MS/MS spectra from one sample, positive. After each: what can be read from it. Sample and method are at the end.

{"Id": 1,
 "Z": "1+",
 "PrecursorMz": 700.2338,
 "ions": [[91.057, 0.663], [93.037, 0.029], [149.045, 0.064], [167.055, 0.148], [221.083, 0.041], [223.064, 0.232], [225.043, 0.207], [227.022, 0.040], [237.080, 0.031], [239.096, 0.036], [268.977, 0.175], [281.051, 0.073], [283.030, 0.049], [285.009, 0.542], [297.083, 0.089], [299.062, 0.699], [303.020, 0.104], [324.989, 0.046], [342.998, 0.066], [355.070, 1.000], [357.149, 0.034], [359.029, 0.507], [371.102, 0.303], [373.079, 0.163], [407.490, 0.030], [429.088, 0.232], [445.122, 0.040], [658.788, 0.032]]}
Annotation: Likely siloxane background ion. Estimated probability 0.95. RT = 773 s

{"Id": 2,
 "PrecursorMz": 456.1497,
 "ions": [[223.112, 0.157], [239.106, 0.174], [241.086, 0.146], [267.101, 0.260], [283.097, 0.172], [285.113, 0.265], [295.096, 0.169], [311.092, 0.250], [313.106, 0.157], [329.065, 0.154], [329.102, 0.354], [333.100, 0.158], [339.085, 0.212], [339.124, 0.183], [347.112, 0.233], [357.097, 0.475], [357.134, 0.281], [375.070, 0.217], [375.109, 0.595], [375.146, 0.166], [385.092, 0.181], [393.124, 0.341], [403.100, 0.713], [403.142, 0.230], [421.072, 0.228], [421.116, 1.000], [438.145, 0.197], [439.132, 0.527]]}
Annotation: Best ion formula, uncertain: C20H26NO11+. Another ion of the same compound would help confirm this. Estimated probability 0.57. RT = 45 s.
Peak assignments: 223.112: C16H15O+; 239.106: C16H15O2+; 241.086: C15H13O3+; 267.101: C17H15O3+ loss of C3H11NO8; 283.097: C17H15O4+ loss of C3H11NO7; 285.113: C17H17O4+ loss of C3H9NO7; 295.096: C18H15O4+ loss of C2H11NO7; 311.092: C18H15O5+ loss of C2H11NO6; 313.106: C18H17O5+ loss of C2H9NO6; 329.065: C17H13O7+ loss of C3H13NO4; 329.102: C18H17O6+ loss of C2H9NO5; 347.112: C18H19O7+ loss of C2H7NO4; 357.097: C19H17O7+ loss of CH9NO4; 375.070: C18H15O9+ loss of C2H11NO2; 375.109: C19H19O8+ loss of CH7NO3; 385.092: C20H17O8+ loss of H9NO3

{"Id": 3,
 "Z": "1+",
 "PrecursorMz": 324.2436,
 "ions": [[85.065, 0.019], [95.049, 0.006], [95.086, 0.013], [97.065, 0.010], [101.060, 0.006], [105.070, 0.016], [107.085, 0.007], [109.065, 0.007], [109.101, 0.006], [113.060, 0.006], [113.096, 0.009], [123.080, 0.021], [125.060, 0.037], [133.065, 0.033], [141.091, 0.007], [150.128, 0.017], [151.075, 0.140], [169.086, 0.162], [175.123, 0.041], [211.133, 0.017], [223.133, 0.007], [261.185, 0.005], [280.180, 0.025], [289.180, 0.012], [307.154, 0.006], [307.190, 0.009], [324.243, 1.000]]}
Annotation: By mass alone: 150.128 C10H16N+, 123.080 C8H11O+, 113.096 C7H13O+, 105.070 C8H9+, 97.065 C6H9O+, 95.086 C7H11+, 85.065 C5H9O+. RT = 540 s

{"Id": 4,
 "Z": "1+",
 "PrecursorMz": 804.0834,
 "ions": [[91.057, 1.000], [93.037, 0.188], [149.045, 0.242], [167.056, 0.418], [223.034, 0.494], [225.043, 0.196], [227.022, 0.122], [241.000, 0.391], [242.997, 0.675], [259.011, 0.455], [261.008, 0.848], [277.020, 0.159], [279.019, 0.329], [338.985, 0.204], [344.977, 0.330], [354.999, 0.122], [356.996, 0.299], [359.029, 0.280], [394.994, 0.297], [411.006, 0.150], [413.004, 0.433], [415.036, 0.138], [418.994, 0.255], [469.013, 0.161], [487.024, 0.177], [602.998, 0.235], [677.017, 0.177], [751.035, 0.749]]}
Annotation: By mass alone: 149.045 C5H9O5+. RT = 685 s

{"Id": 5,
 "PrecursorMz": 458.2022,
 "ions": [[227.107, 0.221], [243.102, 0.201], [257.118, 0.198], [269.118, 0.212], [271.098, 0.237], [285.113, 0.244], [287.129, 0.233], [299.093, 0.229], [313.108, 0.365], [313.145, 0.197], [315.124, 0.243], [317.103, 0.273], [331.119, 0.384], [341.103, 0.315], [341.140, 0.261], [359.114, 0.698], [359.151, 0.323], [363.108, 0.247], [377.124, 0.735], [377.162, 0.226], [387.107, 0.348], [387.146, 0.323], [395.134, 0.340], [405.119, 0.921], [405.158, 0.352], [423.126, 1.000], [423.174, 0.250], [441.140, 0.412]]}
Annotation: C21H32NO10+; most likely C21H28O10 as [M+NH4]+. No structure assigned. RT = 211 s

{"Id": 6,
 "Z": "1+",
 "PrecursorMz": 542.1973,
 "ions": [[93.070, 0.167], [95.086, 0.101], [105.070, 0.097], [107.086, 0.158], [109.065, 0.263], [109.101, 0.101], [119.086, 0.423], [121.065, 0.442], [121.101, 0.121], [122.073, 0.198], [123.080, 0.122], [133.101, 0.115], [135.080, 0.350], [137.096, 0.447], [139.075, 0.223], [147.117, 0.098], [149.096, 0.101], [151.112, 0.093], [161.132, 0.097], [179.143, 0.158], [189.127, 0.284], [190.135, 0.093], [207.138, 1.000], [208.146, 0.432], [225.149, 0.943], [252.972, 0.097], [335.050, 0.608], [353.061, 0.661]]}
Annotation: By mass alone: 161.132 C12H17+, 151.112 C10H15O+, 149.096 C10H13O+, 147.117 C11H15+, 139.075 C8H11O2+, 137.096 C9H13O+, 135.080 C9H11O+, 133.101 C10H13+, 123.080 C8H11O+, 121.101 C9H13+, 121.065 C8H9O+, 119.086 C9H11+, 109.101 C8H13+, 109.065 C7H9O+, 107.086 C8H11+, 105.070 C8H9+, 95.086 C7H11+, 93.070 C7H9+. Candidate ion formulas, none certain: C19H38NNaO13P+ 0.13. RT = 620 s

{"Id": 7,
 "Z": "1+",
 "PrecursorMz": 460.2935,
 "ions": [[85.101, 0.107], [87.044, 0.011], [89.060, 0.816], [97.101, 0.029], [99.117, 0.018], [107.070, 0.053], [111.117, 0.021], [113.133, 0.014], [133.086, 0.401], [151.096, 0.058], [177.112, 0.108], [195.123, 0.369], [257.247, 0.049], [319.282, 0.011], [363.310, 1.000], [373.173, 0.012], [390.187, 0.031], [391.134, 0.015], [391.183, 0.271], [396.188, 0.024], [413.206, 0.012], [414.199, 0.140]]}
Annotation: [M+NH4]+ of C20H42O8S; probably CCCCCCCCCCCCOCCOCCOCCOCCOS(=O)(=O)O or a near isomer. Estimated probability 0.75. RT = 789 s.
Chance of each structure for C20H42O8S [M+NH4]+: CCCCCCCCCCCCOCCOCCOCCOCCOS(=O)(=O)O (75%); other (25%)
Peak assignments: 85.101: C6H13+; 89.060: C4H9O2+; 107.070: C4H11O3+; 133.086: C6H13O3+; 151.096: C6H15O4+; 177.112: C8H17O4+; 195.123: C8H19O5+; 257.247: C16H33O2+; 363.310: C20H43O5+ loss of H3NO3S

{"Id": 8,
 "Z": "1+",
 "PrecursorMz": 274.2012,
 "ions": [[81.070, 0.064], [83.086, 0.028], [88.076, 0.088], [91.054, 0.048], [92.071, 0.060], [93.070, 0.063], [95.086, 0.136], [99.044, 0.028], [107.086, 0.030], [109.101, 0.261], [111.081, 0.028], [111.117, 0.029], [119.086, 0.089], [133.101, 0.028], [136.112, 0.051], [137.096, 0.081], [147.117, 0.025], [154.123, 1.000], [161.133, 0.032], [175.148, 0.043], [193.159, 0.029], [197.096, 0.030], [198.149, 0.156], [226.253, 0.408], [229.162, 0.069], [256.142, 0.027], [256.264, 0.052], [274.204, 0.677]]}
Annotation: By mass alone: 154.123 C9H16NO+, 109.101 C8H13+, 95.086 C7H11+, 92.071 C3H10NO2+, 88.076 C4H10NO+, 81.070 C6H9+. RT = 563 s

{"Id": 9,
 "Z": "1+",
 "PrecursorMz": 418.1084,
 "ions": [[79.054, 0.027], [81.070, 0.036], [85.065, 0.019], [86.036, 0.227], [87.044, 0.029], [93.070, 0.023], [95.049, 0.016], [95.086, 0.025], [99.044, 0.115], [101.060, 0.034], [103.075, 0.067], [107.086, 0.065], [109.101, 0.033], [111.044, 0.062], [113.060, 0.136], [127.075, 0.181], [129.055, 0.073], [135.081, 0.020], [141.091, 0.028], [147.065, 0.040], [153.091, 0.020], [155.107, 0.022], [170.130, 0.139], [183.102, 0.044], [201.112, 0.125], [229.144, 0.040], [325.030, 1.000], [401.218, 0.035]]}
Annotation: By mass alone: 129.055 C6H9O3+, 127.075 C7H11O2+, 113.060 C6H9O2+, 111.044 C6H7O2+, 107.086 C8H11+, 103.075 C5H11O2+, 99.044 C5H7O2+. RT = 586 s

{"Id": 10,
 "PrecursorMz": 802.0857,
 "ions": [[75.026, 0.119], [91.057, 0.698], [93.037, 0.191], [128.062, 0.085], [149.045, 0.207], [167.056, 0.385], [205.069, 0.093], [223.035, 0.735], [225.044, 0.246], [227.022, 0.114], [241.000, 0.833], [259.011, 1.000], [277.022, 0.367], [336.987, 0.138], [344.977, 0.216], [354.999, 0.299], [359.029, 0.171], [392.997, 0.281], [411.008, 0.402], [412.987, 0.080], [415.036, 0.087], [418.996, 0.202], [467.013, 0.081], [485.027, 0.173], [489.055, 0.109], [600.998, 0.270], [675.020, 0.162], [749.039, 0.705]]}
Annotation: Unknown. RT = 686 s

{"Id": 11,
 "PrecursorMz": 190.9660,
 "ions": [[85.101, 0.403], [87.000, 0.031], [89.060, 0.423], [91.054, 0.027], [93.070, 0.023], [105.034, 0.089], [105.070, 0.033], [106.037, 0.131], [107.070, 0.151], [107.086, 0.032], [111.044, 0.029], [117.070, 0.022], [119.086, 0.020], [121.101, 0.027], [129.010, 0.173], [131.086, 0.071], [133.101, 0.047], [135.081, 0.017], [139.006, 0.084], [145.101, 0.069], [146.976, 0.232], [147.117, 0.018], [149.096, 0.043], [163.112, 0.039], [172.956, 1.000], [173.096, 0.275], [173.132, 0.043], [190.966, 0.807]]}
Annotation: C7H5Cl2O2+; most likely C7H4Cl2O2 as [M+H]+. No structure assigned. RT = 455 s

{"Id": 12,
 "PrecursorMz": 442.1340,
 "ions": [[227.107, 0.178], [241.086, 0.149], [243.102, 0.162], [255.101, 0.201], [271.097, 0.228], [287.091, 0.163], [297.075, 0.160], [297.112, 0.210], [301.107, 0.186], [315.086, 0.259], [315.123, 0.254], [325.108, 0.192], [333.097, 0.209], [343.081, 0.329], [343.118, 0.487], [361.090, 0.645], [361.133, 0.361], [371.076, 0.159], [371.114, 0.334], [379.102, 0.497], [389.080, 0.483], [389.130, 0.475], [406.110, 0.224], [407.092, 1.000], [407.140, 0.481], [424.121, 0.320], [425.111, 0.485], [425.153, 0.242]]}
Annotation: Best ion formula, uncertain: C19H24NO11+. Another ion of the same compound would help confirm this. RT = 136 s

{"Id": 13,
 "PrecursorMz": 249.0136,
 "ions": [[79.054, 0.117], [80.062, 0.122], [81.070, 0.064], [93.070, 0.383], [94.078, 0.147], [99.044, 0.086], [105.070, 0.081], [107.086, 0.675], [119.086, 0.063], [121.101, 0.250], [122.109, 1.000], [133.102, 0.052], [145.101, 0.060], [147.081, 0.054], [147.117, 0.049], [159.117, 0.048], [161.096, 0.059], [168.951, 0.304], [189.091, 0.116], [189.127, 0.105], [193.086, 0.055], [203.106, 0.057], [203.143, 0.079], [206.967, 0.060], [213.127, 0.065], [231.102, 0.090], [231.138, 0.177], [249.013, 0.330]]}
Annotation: Not annotated. RT = 433 s

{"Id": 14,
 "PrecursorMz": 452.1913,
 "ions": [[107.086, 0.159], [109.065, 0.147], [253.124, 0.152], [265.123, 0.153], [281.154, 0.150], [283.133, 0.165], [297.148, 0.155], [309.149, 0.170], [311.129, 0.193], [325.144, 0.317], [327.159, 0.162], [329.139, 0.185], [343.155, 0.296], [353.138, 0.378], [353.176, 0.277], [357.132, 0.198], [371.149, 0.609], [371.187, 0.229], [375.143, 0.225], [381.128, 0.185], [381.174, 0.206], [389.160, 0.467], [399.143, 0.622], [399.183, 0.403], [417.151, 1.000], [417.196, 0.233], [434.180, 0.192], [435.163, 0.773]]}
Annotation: C22H30NO9+; most likely C22H26O9 as [M+NH4]+. No structure assigned. Estimated probability 0.94. RT = 316 s.
Peak assignments: 107.086: C8H11+; 109.065: C7H9O+; 281.154: C19H21O2+ loss of C3H9NO7; 283.133: C18H19O3+ loss of C4H11NO6; 297.148: C19H21O3+ loss of C3H9NO6; 309.149: C20H21O3+ loss of C2H9NO6; 311.129: C19H19O4+ loss of C3H11NO5; 325.144: C20H21O4+ loss of C2H9NO5; 327.159: C20H23O4+ loss of C2H7NO5; 329.139: C19H21O5+ loss of C3H9NO4; 343.155: C20H23O5+ loss of C2H7NO4; 353.138: C21H21O5+ loss of CH9NO4; 357.132: C20H21O6+ loss of C2H9NO3; 371.149: C21H23O6+ loss of CH7NO3; 375.143: C20H23O7+ loss of C2H7NO2; 389.160: C21H25O7+ loss of CH5NO2; 434.180: C22H28NO8+ loss of H2O

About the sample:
Source given for the study: environmental samples
MS platform: Q Exactive
Study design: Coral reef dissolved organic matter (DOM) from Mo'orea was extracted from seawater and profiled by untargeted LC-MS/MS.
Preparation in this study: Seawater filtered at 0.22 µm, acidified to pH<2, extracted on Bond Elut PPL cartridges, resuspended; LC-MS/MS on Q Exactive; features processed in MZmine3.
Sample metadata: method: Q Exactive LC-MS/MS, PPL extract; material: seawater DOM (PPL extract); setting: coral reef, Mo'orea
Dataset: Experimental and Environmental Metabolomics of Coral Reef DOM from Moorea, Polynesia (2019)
